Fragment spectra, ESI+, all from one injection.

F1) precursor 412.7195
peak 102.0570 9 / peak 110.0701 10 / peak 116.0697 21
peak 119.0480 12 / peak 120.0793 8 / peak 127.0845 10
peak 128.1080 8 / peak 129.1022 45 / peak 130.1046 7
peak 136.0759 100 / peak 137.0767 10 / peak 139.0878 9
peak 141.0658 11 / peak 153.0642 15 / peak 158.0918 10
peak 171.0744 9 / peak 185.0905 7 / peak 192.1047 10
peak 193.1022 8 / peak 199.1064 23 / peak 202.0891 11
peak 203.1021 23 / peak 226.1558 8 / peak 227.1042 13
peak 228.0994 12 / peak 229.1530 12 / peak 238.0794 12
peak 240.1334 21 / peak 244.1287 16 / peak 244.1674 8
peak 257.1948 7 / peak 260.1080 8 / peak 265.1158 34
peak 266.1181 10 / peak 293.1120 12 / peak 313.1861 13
Low-mass fragments fit 136.0759 C8H10NO+, 116.0697 C5H10NO2+. Retention 147 s.

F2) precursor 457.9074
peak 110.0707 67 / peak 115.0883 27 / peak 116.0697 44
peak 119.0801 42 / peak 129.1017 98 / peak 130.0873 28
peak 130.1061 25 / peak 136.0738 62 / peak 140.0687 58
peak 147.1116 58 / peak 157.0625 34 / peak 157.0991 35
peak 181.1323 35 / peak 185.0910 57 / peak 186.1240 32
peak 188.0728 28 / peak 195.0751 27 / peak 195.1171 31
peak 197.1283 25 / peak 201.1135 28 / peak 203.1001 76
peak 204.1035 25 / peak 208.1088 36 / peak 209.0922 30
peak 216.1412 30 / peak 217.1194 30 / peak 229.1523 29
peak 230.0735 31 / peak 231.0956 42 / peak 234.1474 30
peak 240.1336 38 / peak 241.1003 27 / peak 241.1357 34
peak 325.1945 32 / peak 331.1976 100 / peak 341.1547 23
Low-mass fragments fit 147.1116 C6H15N2O2+, 119.0801 C4H11N2O2+, 116.0697 C5H10NO2+. Retention 148 s.

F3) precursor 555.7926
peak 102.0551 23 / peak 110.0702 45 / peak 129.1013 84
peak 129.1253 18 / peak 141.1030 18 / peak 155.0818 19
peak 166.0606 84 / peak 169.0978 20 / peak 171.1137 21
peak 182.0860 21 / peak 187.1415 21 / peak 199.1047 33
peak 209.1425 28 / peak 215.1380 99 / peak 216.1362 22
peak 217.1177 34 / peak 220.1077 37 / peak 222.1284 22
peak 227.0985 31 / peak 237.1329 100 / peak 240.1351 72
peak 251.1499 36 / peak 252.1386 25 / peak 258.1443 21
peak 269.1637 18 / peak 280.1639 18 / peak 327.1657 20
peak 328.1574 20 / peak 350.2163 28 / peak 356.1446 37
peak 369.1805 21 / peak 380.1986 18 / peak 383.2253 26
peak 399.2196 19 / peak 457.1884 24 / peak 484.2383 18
Low-mass fragments fit 141.1030 C7H13N2O+, 102.0551 C4H8NO2+. Retention 149 s.

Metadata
Species: Homo sapiens
Instrument: maXis
Preparation in this study: C18 reversed-phase LC-MS/MS, positive polarity, maXis instrument.
Method: C18 LC-MS/MS, positive mode, maXis
Material: stool
Clinical group: inflammatory bowel disease
Project: IBD Biobank Stool Samples - C18-LC-MS/MS Positive Polarity
